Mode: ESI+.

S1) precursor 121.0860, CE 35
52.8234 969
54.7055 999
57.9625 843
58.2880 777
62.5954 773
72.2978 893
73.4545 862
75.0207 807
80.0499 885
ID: Best ion formula, uncertain: C5H13O3+. Some main peaks are unassigned, so the spectrum may be mixed. RT 482 s.

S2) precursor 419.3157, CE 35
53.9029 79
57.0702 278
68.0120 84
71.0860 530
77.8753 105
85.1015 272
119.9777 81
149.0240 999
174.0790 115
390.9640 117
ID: Formula candidates: C26H43O4+ (60% of fragment height). If right, neutral C26H42O4, [M+H]+. If C26H43O4+: fragment formulas: 149.0240 C8H5O3+, 85.1015 C6H13+, 71.0860 C5H11+, 57.0702 C4H9+. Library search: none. RT 483 s.

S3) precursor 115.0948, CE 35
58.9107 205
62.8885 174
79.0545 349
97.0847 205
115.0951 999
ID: The ion is C6H12NO+. What was isolated is the M+1 isotope of that ion. The spectrum may be mixed. RT 483 s.

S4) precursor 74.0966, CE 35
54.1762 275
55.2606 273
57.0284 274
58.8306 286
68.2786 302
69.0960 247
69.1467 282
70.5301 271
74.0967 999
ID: The ion is C4H12N+. A better scan would help confirm this. Some main peaks are unassigned, so the spectrum may be mixed. RT 483 s.

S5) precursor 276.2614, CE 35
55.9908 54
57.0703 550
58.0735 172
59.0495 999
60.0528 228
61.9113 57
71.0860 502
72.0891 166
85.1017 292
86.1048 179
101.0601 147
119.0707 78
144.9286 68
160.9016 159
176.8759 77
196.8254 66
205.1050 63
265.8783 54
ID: Likely formula C16H34O3 ([M+H]+, ion C16H35O3+). What was isolated is the M+1 isotope of that ion. RT 484 s.

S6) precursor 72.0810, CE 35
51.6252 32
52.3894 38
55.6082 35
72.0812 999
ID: The ion is C4H10N+. This ion alone may not settle the call. RT 484 s.

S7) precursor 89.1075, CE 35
72.0812 999 C4H10N+ (loss of NH3)
ID: Likely Putrescine, NCCCCN (C4H12N2, [M+H]+). RT 484 s.
Candidates for C4H12N2 [M+H]+, with the chance of each: Putrescine, NCCCCN (76%); not listed (24%)

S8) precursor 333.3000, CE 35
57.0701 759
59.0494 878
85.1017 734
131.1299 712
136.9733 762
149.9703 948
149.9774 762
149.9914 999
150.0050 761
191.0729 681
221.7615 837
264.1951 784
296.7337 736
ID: Best ion formula, uncertain: C19H41O4+. A better scan would help confirm this. Some main peaks are unassigned, so the spectrum may be mixed. RT 485 s.

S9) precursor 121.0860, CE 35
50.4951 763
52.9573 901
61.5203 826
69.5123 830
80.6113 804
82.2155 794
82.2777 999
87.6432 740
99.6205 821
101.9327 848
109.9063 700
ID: Best ion formula, uncertain: C5H13O3+. Some main peaks are unassigned, so the spectrum may be mixed. RT 487 s.

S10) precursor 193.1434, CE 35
50.1691 34
55.7940 37
59.0495 999 C3H7O+
69.8580 34
106.6294 39
108.1383 35
137.8602 37
152.3350 40
173.5337 95
ID: The ion is C9H21O4+. RT 488 s.

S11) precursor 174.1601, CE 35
58.0654 121 C3H8N+
61.0579 63
67.0677 51
72.0447 67 C3H6NO+
85.0130 50
100.0763 999 C5H10NO+ (loss of C3H10N2)
100.8923 48
103.0266 48
123.1386 54
157.1343 67 C8H17N2O+ (loss of NH3)
174.1606 219 C8H20N3O+ (precursor)
ID: [M+H]+ of C8H19N3O; best candidate, uncertain: N-[3-(3-aminopropylamino)propyl]acetamide, CC(=O)NCCCNCCCN. RT 488 s.
Candidates for C8H19N3O [M+H]+, with the chance of each: N-[3-(3-aminopropylamino)propyl]acetamide, CC(=O)NCCCNCCCN (50%); not listed (50%)

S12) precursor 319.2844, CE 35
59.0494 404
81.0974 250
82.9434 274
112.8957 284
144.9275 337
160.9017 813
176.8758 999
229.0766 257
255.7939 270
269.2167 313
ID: Best ion formula, uncertain: C18H39O4+. This ion alone may not settle the call. Some main peaks are unassigned, so the spectrum may be mixed. RT 489 s.

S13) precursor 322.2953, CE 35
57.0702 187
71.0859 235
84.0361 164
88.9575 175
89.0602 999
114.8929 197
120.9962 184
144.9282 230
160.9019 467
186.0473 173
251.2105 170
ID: No formula scored well. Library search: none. RT 489 s.

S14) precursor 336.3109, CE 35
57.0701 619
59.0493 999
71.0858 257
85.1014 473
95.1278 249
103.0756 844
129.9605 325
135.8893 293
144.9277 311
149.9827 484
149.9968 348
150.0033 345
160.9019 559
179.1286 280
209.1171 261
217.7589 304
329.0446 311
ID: Best ion formula, uncertain: C18H42NO4+. A better scan would help confirm this. RT 489 s.

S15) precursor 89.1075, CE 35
72.0812 999 C4H10N+ (loss of NH3)
ID: Likely formula C4H12N2 ([M+H]+, ion C4H13N2+). A better scan would help confirm this. RT 490 s.
Candidates for C4H12N2 [M+H]+, with the chance of each: Putrescine, NCCCCN (33%); 1,1-Dimethylethylenediamine, CN(C)CCN (5%); not listed (62%)

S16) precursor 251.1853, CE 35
50.2561 45
57.0337 192 C3H5O+
59.0495 999 C3H7O+
67.3009 50
81.8168 49
109.0796 59
128.7542 56
142.5030 46
162.6949 57
173.5268 61
173.5498 105
177.3508 51
ID: The ion is C12H27O5+. RT 490 s.
Candidates for C12H26O5 [M+H]+, with the chance of each: Tetrapropylene glycol, CC(O)COC(C)COC(C)COC(C)CO (40%); CC(O)COC(C)COCC(C)OCC(C)O (21%); CCC(O)OC(C)COCC(C)OC(O)CC (7%); not listed (32%)

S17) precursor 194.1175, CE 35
58.0654 381 C3H8N+
59.0494 474 C3H7O+
60.0527 182
61.0441 156
67.0945 170
78.0242 173
80.8958 207
81.0348 160 C5H5O+
107.0494 496 C7H7O+ (loss of C4H9NO)
110.0718 227
123.9612 180
135.0448 999 C8H7O2+ (loss of C3H9N)
149.9727 240
149.9866 296
194.1180 928 C11H16NO2+ (precursor)
ID: Likely formula C11H15NO2 ([M+H]+, ion C11H16NO2+). RT 491 s.

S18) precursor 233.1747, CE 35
50.8272 62
53.5163 65
57.0339 999 C3H5O+
57.3123 68
57.3638 63
57.8164 67
59.0495 364 C3H7O+
79.8541 66
89.5302 70
114.4503 69
144.8031 72
149.1155 67
165.4897 69
167.2496 67
171.7694 62
173.5471 103
ID: The ion is C12H25O4+. RT 491 s.

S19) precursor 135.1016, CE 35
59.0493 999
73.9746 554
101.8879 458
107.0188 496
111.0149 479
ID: Likely formula C6H14O3 ([M+H]+, ion C6H15O3+). Some main peaks are unassigned, so the spectrum may be mixed. RT 491 s.

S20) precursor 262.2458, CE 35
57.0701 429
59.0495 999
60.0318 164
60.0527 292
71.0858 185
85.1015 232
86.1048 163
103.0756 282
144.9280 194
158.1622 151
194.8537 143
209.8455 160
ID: Likely formula C15H32O3 ([M+H]+, ion C15H33O3+). Likely class: Organooxygen compounds. What was isolated is the M+1 isotope of that ion. RT 492 s.

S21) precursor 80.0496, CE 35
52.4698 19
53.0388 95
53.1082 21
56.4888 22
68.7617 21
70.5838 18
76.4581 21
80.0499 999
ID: The ion is C5H6N+. A better scan would help confirm this. RT 492 s.

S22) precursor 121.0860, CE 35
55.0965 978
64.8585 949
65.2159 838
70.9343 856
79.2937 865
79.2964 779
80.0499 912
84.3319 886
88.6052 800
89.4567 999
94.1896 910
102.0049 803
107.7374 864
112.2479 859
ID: Likely formula C5H12O3 ([M+H]+, ion C5H13O3+). Some main peaks are unassigned, so the spectrum may be mixed. RT 493 s.

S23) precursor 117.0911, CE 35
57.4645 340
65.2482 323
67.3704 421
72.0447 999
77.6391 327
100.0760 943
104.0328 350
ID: The ion is C6H13O2+. May be an in-source fragment. Some main peaks are unassigned, so the spectrum may be mixed. RT 493 s.

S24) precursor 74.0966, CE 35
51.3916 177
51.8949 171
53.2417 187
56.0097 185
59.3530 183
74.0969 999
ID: The ion is C4H12N+. A better scan would help confirm this. RT 494 s.

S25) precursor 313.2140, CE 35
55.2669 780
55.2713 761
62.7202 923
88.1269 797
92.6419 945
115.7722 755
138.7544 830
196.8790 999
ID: The ion is C16H34KO3+. This ion alone may not settle the call. Some main peaks are unassigned, so the spectrum may be mixed. RT 495 s.

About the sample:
Organism or sample type: Vibrio cholerae
Acquired on: Thermo Fusion Orbitrap
Run details: strain: N16961 background; material: bacterial cells; method: hilic pos; sample source: Bacterial origin; factor: mutanat
Project: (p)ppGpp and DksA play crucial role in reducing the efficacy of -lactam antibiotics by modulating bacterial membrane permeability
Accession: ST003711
